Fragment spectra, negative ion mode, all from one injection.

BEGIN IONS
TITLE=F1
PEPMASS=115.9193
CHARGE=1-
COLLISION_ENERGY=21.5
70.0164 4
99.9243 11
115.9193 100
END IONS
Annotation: Likely inorganic or metal-containing ion. This scan alone may not settle the call. Observed at 9.0 min.

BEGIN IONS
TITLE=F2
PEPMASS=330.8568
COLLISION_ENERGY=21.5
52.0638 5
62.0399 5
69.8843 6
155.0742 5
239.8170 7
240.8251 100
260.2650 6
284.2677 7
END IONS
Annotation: Likely inorganic or metal-containing ion. This scan alone may not settle the call. Observed at 9.0 min.

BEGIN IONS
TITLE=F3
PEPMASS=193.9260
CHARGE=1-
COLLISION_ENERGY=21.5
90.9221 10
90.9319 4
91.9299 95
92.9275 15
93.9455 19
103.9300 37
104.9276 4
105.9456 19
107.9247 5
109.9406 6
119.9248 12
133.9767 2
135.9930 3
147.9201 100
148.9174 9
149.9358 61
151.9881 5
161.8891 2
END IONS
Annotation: Likely inorganic or metal-containing ion. Observed at 8.9 min.

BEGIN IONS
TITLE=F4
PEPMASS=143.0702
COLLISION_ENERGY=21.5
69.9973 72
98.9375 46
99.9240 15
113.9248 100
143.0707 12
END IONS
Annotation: Likely inorganic or metal-containing ion. This scan alone may not settle the call. The spectrum may be mixed. Observed at 9.0 min.

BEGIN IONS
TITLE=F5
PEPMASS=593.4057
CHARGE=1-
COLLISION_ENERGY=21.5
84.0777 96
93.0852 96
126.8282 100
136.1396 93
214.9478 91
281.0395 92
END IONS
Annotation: The ion is C34H57O8-. This scan alone may not settle the call. Much of the strong signal is not assigned to this ion. Observed at 9.0 min.

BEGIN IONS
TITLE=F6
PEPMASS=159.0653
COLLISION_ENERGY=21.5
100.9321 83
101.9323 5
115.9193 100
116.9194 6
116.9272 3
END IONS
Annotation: Likely inorganic or metal-containing ion. The spectrum may be mixed. Observed at 9.0 min.

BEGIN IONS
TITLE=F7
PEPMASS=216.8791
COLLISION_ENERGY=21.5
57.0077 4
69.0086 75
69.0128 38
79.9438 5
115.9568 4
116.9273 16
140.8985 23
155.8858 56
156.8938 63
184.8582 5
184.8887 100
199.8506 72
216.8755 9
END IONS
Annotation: Likely inorganic or metal-containing ion. Observed at 9.0 min.

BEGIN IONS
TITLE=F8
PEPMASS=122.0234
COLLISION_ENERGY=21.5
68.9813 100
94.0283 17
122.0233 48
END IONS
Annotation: Likely inorganic or metal-containing ion. This scan alone may not settle the call. Observed at 9.0 min.

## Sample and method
Source: Solanum lycopersicum
Instrument: Thermo Q Exactive Plus Orbitrap
Study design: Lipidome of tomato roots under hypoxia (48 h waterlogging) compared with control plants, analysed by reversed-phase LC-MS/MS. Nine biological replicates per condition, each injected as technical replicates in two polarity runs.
Strain: Moneymaker
Method: C30 reversed phase, negative mode
Material: roots
Extract: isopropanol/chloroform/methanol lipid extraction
Treatment: hypoxia (48 h waterlogging)
Data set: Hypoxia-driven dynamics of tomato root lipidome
